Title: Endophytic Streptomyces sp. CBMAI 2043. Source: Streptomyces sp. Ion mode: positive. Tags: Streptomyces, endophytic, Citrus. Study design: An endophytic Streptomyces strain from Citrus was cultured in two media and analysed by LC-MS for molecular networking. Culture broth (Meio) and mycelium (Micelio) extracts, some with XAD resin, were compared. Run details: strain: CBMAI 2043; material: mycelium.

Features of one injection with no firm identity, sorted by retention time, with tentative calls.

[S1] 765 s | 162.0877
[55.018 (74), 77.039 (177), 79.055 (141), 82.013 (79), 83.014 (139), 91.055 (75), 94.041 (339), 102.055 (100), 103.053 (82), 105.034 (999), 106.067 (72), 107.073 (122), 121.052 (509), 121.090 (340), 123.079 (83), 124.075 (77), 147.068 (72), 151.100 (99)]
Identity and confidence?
The ion is C8H13NNaO+. Another ion of the same compound would help confirm this. Much of the strong signal is not assigned to this ion.

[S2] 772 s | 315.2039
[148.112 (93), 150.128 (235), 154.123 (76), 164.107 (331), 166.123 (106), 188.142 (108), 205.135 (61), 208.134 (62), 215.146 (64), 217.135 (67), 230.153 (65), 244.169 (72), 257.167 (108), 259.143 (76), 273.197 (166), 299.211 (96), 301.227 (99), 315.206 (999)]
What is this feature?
Neutral losses: C2H2O to 273.197. Fragments with one fitting formula: 166.123 C10H16NO+, 154.123 C9H16NO+, 150.128 C10H16N+, 148.112 C10H14N+. Formula candidates: C19H27N2O2+ (68% of fragment height). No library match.

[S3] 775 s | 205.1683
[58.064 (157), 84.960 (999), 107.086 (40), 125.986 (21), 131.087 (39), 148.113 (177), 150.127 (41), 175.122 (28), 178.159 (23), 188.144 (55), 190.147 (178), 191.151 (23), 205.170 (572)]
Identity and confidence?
Fragments with one fitting formula: 58.064 C3H8N+. No formula scored well. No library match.

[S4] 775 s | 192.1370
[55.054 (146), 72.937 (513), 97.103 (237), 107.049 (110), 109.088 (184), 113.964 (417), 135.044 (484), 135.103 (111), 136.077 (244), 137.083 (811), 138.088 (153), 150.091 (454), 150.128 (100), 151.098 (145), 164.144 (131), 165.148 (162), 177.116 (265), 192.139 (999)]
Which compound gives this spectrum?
Likely formula C12H17NO ([M+H]+, ion C12H18NO+).

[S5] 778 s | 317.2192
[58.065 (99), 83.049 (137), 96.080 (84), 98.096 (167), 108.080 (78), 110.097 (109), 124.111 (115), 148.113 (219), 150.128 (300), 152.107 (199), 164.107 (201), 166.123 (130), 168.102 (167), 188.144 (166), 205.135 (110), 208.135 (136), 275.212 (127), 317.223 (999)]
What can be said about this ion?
Neutral losses: C2H2O to 275.212. Fragments with one fitting formula: 166.123 C10H16NO+, 152.107 C9H14NO+, 150.128 C10H16N+, 148.113 C10H14N+, 110.097 C7H12N+, 98.096 C6H12N+, 96.080 C6H10N+, 58.065 C3H8N+. Formula candidates: C19H29N2O2+ (86% of fragment height). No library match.

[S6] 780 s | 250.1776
[58.065 (76) C3H8N+, 59.049 (561) C3H7O+, 81.070 (110) C6H9+, 83.049 (115) C5H7O+, 95.086 (81) C7H11+, 97.101 (96) C7H13+, 98.096 (127) C6H12N+, 108.080 (97) C7H10N+, 122.096 (83) C8H12N+, 150.128 (152) C10H16N+, 163.124 (83), 164.142 (272), 165.146 (196), 177.113 (97), 192.139 (999) C12H18NO+ (loss of C3H6O), 204.176 (143) C14H22N+ (loss of CH2O2), 232.171 (87), 250.180 (121) precursor]
Annotation?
Likely formula C15H23NO2 ([M+H]+, ion C15H24NO2+). Estimated probability 0.89.

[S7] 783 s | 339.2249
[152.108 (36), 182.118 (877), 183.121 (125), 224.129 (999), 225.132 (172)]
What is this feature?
Formula candidates: C18H31N2O4+ (73% of fragment height). If right, neutral C18H30N2O4, [M+H]+. If C18H31N2O4+: peaks explained: 224.129 C12H18NO3+, 182.118 C10H16NO2+. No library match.

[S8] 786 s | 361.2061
[58.065 (69) C3H8N+, 136.110 (56) C7H15NNa+, 150.089 (51) C7H13NNaO+, 152.107 (147) C9H14NO+, 184.089 (79) C13H12O+•, 192.138 (109) C12H18NO+, 206.152 (57) C11H21NNaO+, 243.104 (58), 248.110 (51), 263.138 (644) C12H20N2NaO3+ (loss of C6H10O), 264.136 (50), 303.166 (66), 323.171 (97), 343.244 (53), 345.179 (47) C17H26N2NaO4+ (loss of CH4), 345.254 (50), 347.235 (70), 361.210 (999) precursor]
Identity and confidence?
Tentative composition C18H30N2NaO4+. Estimated probability 0.54.

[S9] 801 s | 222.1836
[56.942 (98), 57.070 (60) C4H9+, 58.064 (214) C3H8N+, 59.049 (155) C3H7O+, 73.065 (999) C4H9O+, 97.969 (744), 98.061 (125) C5H8NO+, 98.097 (108) C6H12N+, 98.985 (196), 101.951 (109), 108.081 (86) C7H10N+, 109.065 (56) C7H9O+, 113.964 (76), 126.091 (361) C7H12NO+ (loss of C7H12), 140.107 (121) C8H14NO+ (loss of C6H10), 141.961 (76), 150.128 (175) C10H16N+ (loss of C4H8O), 192.138 (57) C12H18NO+ (loss of C2H6)]
What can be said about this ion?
Tentative composition C14H24NO+. Estimated probability 0.65.

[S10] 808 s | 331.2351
[108.093 (9), 126.093 (10), 154.086 (9) C8H12NO2+, 164.106 (16) C10H14NO+, 187.124 (23) C12H15N2+, 201.139 (35) C13H17N2+, 216.139 (167) C14H18NO+, 217.137 (36), 218.117 (10) C13H16NO2+, 232.157 (31) C14H20N2O+•, 233.167 (46), 241.173 (10), 273.197 (14) C17H25N2O+ (loss of C3H6O), 274.201 (10), 275.176 (10) C16H23N2O2+ (loss of C4H8), 277.152 (15), 299.213 (19) C19H27N2O+ (loss of CH4O), 331.239 (999) precursor]
What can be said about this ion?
Tentative composition C20H31N2O2+. Estimated probability 0.85.

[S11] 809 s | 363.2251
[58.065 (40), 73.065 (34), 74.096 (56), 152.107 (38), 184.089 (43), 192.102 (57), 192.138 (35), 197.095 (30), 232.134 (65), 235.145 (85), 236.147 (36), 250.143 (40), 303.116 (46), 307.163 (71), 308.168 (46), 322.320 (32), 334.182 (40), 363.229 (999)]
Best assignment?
Fragments with one fitting formula: 152.107 C9H14NO+, 74.096 C4H12N+, 73.065 C4H9O+, 58.065 C3H8N+. No formula scored well. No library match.

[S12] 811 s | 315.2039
[73.065 (104) C4H9O+, 110.096 (74) C7H12N+, 150.129 (166) C10H16N+, 152.107 (113) C9H14NO+, 160.088 (88) C11H12O+•, 164.107 (615) C10H14NO+, 205.135 (143) C12H17N2O+, 254.190 (91) C18H24N+ (loss of CH3NO2), 258.150 (160) C16H20NO2+ (loss of C3H7N), 259.150 (110), 272.189 (168) C17H24N2O+•, 287.212 (110) C18H27N2O+ (loss of CO), 289.226 (82), 297.198 (153) C19H25N2O+ (loss of H2O), 299.175 (83) C18H23N2O2+ (loss of CH4), 299.211 (174), 300.197 (109), 315.207 (999) precursor]
What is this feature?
Likely formula C19H26N2O2 ([M+H]+, ion C19H27N2O2+). Estimated probability 0.77.

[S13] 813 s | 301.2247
[58.065 (177) C3H8N+, 98.097 (425) C6H12N+, 122.096 (81) C8H12N+, 133.101 (48) C10H13+, 138.092 (69) C8H12NO+, 138.128 (63) C9H16N+, 148.112 (79) C10H14N+, 150.128 (999) C10H16N+, 151.132 (70), 152.107 (84) C9H14NO+, 164.107 (357) C10H14NO+, 205.135 (105), 228.139 (169) C15H18NO+ (loss of C4H11N), 228.174 (62) C16H22N+ (loss of C3H7NO), 230.149 (53), 244.169 (85) C16H22NO+ (loss of C3H7N), 285.233 (143), 301.227 (898) precursor]
Identity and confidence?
Tentative composition C19H29N2O+. Estimated probability 0.66.

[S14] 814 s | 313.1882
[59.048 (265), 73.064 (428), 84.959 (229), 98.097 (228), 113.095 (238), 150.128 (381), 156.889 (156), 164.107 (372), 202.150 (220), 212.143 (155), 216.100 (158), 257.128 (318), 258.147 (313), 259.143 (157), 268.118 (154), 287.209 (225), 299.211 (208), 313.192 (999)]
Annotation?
Tentative composition C19H25N2O2+.

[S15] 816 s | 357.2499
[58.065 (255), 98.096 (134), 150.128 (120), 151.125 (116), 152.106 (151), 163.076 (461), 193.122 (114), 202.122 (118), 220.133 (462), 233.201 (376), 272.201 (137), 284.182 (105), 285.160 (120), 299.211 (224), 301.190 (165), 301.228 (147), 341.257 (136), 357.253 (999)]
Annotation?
Neutral losses: C4H8 to 301.190. Fragments with one fitting formula: 150.128 C10H16N+, 98.096 C6H12N+, 58.065 C3H8N+. Formula candidates: C22H33N2O2+ (75% of fragment height). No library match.

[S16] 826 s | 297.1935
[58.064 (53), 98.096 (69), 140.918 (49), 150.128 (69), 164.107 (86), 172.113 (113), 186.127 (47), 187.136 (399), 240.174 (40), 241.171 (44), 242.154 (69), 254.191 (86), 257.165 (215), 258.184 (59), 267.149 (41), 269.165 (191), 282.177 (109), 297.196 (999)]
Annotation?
Neutral losses: C2H4 to 269.165, HNCO to 254.191. Formula candidates: C19H25N2O+ (75% of fragment height). If right, neutral C19H24N2O, [M+H]+. If C19H25N2O+: fragments: 269.165 C17H21N2O+, 267.149 C17H19N2O+, 257.165 C16H21N2O+, 254.191 C18H24N+, 242.154 C16H20NO+, 241.171 C16H21N2+, 240.174 C17H22N+, 172.113 C12H14N+, 164.107 C10H14NO+, 150.128 C10H16N+, 98.096 C6H12N+, 58.064 C3H8N+. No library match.

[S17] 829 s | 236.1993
[57.070 (370) C4H9+, 59.048 (151) C3H7O+, 83.049 (90) C5H7O+, 89.060 (129), 97.065 (115) C6H9O+, 109.028 (208), 111.044 (194), 122.098 (99), 125.060 (195), 153.056 (166), 161.083 (97), 178.160 (999) C12H20N+ (loss of C3H6O), 179.163 (172), 181.051 (114), 191.108 (114), 195.102 (141), 206.119 (94), 218.192 (95)]
Best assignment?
Tentative composition C15H26NO+. Estimated probability 0.79.

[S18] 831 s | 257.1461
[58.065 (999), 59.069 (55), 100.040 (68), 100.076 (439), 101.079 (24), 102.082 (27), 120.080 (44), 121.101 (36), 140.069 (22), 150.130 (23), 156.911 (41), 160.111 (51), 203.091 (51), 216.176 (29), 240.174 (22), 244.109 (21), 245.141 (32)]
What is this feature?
Fragments with one fitting formula: 100.076 C5H10NO+, 58.065 C3H8N+. Formula candidates: C12H21N2O4+ (48% of fragment height). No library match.

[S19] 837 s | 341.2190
[58.064 (137) C3H8N+, 105.034 (127) C7H5O+, 163.075 (227) C10H11O2+, 192.139 (78) C12H18NO+, 256.169 (115) C17H22NO+ (loss of C4H7NO), 257.165 (99) C16H21N2O+ (loss of C5H8O), 269.141 (70) C17H19NO2+•, 271.182 (80), 283.180 (181) C18H23N2O+ (loss of C3H6O), 284.164 (217) C18H22NO2+ (loss of C3H7N), 285.195 (139), 298.085 (85), 298.203 (117) C19H26N2O+•, 299.211 (75) C19H27N2O+ (loss of C2H2O), 311.176 (159) C19H23N2O2+ (loss of C2H6), 313.227 (231) C20H29N2O+ (loss of CO), 326.198 (84) C20H26N2O2+•, 341.222 (999) precursor]
Identity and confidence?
Tentative composition C21H29N2O2+. Estimated probability 0.57.

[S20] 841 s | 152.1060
[55.054 (109) C4H7+ (loss of C5H7NO), 58.065 (99) C3H8N+ (loss of C6H6O), 67.054 (121) C5H7+ (loss of C4H7NO), 72.937 (54), 79.054 (104) C6H7+ (loss of C3H7NO), 82.066 (83) C5H8N+ (loss of C4H6O), 83.087 (34), 91.055 (76) C7H7+ (loss of C2H7NO), 94.066 (62), 96.080 (42) C6H10N+ (loss of C3H4O), 107.085 (232) C8H11+ (loss of CH3NO), 108.082 (54) C7H10N+ (loss of C2H4O), 109.089 (187), 110.093 (38), 124.112 (999) C8H14N+ (loss of CO), 125.116 (79), 137.083 (42), 152.107 (47) precursor]
Identity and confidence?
Likely formula C9H13NO ([M+H]+, ion C9H14NO+). Estimated probability 0.85.

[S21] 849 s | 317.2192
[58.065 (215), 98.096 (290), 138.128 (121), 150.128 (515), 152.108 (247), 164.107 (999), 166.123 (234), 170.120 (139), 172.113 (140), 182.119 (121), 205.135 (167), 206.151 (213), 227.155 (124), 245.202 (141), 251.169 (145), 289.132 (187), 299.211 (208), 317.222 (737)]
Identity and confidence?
Neutral losses: H2O to 299.211. Formula candidates: C19H29N2O2+ (60% of fragment height). If right, neutral C19H28N2O2, [M+H]+. If C19H29N2O2+: main product ions: 299.211 C19H27N2O+, 245.202 C16H25N2+, 227.155 C15H19N2+, 172.113 C12H14N+, 166.123 C10H16NO+, 164.107 C10H14NO+, 152.108 C9H14NO+, 150.128 C10H16N+, 138.128 C9H16N+, 98.096 C6H12N+, 58.065 C3H8N+. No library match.

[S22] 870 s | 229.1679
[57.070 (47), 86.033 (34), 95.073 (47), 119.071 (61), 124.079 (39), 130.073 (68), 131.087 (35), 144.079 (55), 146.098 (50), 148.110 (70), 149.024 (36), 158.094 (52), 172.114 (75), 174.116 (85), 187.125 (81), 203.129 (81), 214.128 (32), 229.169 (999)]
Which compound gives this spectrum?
[M+H]+ of C15H20N2; best candidate, uncertain: Vabicaserin, c1cc2c3c(c1)C1CCCC1CN3CCNC2.

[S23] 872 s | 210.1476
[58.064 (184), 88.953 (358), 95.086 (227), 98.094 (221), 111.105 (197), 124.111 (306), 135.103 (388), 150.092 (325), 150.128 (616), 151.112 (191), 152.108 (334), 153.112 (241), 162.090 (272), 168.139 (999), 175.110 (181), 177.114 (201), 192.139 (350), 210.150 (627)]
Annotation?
The ion is C12H20NO2+.

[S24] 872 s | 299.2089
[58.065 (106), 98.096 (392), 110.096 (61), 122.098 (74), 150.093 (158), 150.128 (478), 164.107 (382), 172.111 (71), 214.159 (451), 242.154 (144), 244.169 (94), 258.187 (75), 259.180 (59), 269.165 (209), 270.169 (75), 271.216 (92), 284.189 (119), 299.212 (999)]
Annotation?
Neutral losses: CO to 271.216. Formula candidates: C19H27N2O+ (74% of fragment height). If right, neutral C19H26N2O, [M+H]+. If C19H27N2O+: fragments: 271.216 C18H27N2+, 269.165 C17H21N2O+, 259.180 C16H23N2O+, 244.169 C16H22NO+, 242.154 C16H20NO+, 214.159 C15H20N+, 164.107 C10H14NO+, 150.128 C10H16N+, 110.096 C7H12N+, 98.096 C6H12N+, 58.065 C3H8N+. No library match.

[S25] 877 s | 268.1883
[73.064 (259) C4H9O+, 110.060 (144) C6H8NO+, 136.073 (116), 149.104 (145), 154.120 (174), 158.930 (95), 159.106 (169), 170.911 (113), 177.116 (506) C11H15NO+•, 178.121 (238), 192.139 (941) C12H18NO+ (loss of C3H8O2), 193.143 (149), 203.125 (130), 213.133 (158), 214.155 (155), 232.170 (999) C15H22NO+ (loss of 2 H2O), 232.740 (105), 233.172 (226)]
What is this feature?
Likely formula C15H25NO3 ([M+H]+, ion C15H26NO3+). Estimated probability 0.78.
